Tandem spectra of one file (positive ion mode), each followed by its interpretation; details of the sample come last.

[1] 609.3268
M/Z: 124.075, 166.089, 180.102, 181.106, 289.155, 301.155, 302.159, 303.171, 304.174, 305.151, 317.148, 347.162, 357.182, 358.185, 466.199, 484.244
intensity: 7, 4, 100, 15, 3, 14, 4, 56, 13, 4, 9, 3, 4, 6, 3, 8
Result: Assigned ions: 484.244 C26H34N3O6+, 303.171 C17H23N2O3+, 301.155 C17H21N2O3+, 180.102 C10H14NO2+. Ion C33H45N4O7+, likely [M+H]+ of C33H44N4O7; structure open. Likely class: Tetrapyrroles and derivatives. Confidence 0.84. RT 262 s.
Possible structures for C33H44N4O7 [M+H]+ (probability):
  0.30 CCC1=C(C)C(Cc2[nH]c(Cc3[nH]c(CC4NC(=O)C(C)=C4CCO)c(C)c3CCC(=O)O)c(CCC(=O)O)c2C)NC1=O
  0.04 CC=C1C(=O)NC(Cc2[nH]c(Cc3[nH]c(=CC4NC(=O)C(C)C4CC)c(=CO)c3CCC(=O)O)c(CCC(=O)O)c2C)C1C
  0.04 CCC1C(=O)NC(Cc2[nH]c(Cc3[nH]c(C=C4NC(=O)C(C)C4CC)c(C)c3CCC(=O)O)c(CCC(=O)O)c2C)C1=CO
  0.62 something else

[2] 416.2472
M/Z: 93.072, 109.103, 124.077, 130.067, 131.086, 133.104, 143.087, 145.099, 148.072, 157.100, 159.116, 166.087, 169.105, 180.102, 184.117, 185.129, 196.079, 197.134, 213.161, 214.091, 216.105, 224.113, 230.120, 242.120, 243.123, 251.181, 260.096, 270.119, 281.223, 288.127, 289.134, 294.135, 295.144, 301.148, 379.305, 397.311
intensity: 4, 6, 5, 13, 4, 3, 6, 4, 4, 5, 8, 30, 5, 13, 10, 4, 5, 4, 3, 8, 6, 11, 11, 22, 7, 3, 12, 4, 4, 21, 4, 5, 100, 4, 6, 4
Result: Tentative formulas, best first: C21H38NO5S+ 0.39. By mass alone: 159.116 C12H15+, 143.087 C11H11+. RT 298 s.

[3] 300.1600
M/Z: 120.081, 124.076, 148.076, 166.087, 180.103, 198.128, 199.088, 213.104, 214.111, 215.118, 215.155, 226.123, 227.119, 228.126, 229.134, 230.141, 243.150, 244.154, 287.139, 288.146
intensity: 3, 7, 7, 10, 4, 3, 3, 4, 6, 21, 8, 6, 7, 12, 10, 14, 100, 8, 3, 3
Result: Reads as calcium adduct ion (CaC12H26N3O3+). Confidence 0.52. RT 287 s.

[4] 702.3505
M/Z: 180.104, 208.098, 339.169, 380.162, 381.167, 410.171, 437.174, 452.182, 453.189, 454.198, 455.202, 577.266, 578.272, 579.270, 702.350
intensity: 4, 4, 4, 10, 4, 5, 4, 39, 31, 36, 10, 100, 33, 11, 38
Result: Tentative formulas, best first: C41H47F3N3O4+ 0.83. If right, neutral C41H46F3N3O4, [M+H]+. Under C41H47F3N3O4+: main product ions: 578.272 C37H37FNO4+, 577.266 C34H36F3N2O3+. RT 266 s.

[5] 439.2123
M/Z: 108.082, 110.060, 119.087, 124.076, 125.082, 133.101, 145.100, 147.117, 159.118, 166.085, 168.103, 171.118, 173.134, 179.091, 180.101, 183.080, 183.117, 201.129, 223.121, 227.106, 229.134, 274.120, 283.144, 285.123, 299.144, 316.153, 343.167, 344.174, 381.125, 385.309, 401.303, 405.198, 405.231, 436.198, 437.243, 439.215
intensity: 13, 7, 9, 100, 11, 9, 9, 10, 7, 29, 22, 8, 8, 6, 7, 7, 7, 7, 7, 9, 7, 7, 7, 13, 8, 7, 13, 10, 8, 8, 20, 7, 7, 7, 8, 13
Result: By mass alone: 173.134 C13H17+, 171.118 C13H15+, 147.117 C11H15+, 133.101 C10H13+, 125.082 C5H9N4+, 119.087 C9H11+. RT 280 s.

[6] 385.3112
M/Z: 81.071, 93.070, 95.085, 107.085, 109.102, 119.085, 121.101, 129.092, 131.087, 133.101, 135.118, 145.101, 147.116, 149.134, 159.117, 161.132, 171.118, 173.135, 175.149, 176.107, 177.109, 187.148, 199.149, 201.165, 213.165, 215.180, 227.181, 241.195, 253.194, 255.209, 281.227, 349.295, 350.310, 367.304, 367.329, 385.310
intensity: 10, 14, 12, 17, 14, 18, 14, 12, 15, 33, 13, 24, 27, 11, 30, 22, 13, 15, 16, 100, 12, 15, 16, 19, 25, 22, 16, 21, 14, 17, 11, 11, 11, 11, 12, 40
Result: Assigned ions: 159.117 C12H15+, 133.101 C10H13+. The ion is C26H41O2+. Confidence 1.00. RT 304 s.

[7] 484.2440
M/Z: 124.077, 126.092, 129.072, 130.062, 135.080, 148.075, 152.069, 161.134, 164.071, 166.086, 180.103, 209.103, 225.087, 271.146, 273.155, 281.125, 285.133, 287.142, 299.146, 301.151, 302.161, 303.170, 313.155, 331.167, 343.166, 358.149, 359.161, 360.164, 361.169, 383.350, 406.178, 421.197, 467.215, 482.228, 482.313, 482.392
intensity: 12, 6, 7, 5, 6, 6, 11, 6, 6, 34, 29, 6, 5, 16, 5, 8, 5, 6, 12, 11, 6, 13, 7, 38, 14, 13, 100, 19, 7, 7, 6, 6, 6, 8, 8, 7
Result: Fragment formulas: 359.161 C19H23N2O5+, 343.166 C19H23N2O4+, 331.167 C18H23N2O4+, 271.146 C16H19N2O2+, 180.103 C10H14NO2+, 166.086 C9H12NO2+. Ion C26H34N3O6+, likely [M+H]+ of C26H33N3O6; structure open. Confidence 0.88. RT 263 s.

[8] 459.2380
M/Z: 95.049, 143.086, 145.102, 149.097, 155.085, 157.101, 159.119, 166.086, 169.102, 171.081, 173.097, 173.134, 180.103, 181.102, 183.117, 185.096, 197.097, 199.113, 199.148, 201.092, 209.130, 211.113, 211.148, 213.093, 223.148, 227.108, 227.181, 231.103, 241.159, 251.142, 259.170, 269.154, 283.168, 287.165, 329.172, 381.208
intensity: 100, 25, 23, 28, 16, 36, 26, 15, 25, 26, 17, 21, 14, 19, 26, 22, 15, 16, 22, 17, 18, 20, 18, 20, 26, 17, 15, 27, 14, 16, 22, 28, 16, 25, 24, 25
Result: Ion formula probably C26H35O7+. A better scan would help confirm this. Confidence 0.86. RT 260 s.
Possible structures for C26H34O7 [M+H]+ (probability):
  0.12 Hellebrigenin 3-acetate, CC(=O)OC1CCC2(C=O)C3CCC4(C)C(c5ccc(=O)oc5)CCC4(O)C3CCC2(O)C1
  0.88 something else

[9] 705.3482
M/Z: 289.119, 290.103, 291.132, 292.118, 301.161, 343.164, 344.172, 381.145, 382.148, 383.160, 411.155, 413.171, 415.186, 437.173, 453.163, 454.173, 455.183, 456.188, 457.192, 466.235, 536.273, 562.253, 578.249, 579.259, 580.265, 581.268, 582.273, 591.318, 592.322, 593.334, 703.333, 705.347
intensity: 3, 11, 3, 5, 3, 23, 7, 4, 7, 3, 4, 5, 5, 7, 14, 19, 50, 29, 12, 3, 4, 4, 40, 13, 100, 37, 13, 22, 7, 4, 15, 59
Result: Ion formula probably C38H49N4O9+. Another ion of the same compound would help confirm this. Confidence 0.52. RT 293 s.

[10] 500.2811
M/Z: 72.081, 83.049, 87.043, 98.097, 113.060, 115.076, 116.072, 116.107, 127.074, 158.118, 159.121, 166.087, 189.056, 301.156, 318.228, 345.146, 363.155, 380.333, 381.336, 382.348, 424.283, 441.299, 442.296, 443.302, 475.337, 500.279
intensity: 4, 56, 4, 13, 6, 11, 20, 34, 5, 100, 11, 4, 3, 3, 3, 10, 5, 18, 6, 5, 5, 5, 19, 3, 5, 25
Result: Ion formula probably C27H43NNaO4S+. A better scan would help confirm this. Confidence 0.69. RT 267 s.

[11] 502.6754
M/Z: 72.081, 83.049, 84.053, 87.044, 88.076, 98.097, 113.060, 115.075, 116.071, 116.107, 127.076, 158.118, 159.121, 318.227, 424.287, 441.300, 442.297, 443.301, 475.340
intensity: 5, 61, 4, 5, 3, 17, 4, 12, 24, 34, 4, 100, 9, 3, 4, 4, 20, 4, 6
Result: By mass alone: 116.071 C5H10NO2+, 98.097 C6H12N+, 83.049 C5H7O+. RT 259 s.

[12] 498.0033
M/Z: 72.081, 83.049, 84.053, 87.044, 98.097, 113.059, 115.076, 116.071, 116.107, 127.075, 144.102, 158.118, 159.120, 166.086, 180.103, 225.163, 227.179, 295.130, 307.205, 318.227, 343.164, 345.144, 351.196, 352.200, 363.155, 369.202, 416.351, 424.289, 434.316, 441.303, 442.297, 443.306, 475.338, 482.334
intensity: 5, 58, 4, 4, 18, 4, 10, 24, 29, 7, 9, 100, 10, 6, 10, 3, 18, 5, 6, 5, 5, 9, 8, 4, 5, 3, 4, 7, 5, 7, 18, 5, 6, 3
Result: By mass alone: 158.118 C8H16NO2+, 116.107 C6H14NO+, 116.071 C5H10NO2+, 115.076 C6H11O2+, 98.097 C6H12N+, 72.081 C4H10N+. RT 257 s.

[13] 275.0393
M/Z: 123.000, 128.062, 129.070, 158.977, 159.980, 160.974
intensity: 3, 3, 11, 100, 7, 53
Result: Fragments: 158.977 C7H5Cl2+, 129.070 C10H9+. Ion formula probably C16H13Cl2+. Confidence 0.65. RT 276 s.

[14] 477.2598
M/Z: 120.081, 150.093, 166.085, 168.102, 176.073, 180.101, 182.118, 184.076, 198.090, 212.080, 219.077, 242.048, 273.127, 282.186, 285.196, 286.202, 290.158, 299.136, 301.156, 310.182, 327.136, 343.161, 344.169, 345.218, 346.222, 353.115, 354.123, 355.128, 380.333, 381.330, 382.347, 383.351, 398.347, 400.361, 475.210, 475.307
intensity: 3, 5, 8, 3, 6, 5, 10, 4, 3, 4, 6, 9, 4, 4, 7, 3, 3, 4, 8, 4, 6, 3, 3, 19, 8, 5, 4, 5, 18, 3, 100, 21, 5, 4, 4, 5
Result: Ion formula probably C25H37N2O7+. A better scan would help confirm this. Some main peaks are unassigned, so the spectrum may be mixed. RT 268 s.

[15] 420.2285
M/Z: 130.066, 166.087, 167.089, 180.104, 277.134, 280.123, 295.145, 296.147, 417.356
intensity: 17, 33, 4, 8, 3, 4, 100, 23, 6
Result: Ion formula probably C25H30N3O3+. Confidence 0.61. RT 300 s.

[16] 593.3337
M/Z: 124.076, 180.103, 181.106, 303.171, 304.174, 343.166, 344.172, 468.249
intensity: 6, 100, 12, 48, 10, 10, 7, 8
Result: Fragments: 343.166 C19H23N2O4+, 303.171 C17H23N2O3+, 180.103 C10H14NO2+. Tentatively Urobilinogen, CCC1=C(C)C(Cc2[nH]c(Cc3[nH]c(CC4NC(=O)C(C)=C4CC)c(C)c3CCC(=O)O)c(CCC(=O)O)c2C)NC1=O (C33H44N4O6, [M+H]+). Confidence 0.65. RT 317 s.
Possible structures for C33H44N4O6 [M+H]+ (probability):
  0.65 Urobilinogen, CCC1=C(C)C(Cc2[nH]c(Cc3[nH]c(CC4NC(=O)C(C)=C4CC)c(C)c3CCC(=O)O)c(CCC(=O)O)c2C)NC1=O
  0.06 CCC1=C(C)C(Cc2[nH]c(Cc3[nH]c(CC4NC(=O)C(CC)=C4C)c(C)c3CCC(=O)O)c(CCC(=O)O)c2C)NC1=O
  0.29 something else

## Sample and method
Sample origin: Homo sapiens
Acquired on: maXis
Study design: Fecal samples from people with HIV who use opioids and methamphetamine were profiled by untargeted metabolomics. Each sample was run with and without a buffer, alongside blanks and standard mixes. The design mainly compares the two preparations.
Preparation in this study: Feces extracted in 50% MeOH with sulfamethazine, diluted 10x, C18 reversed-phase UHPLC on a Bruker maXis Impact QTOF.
Method: C18 RP-UHPLC, Bruker maXis Impact
Material: feces
Extract: 50% methanol
Treatment: no buffer
Clinical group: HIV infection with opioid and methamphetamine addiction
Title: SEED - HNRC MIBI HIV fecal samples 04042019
Tags: CMI, SEED, HIV, fecal, Human
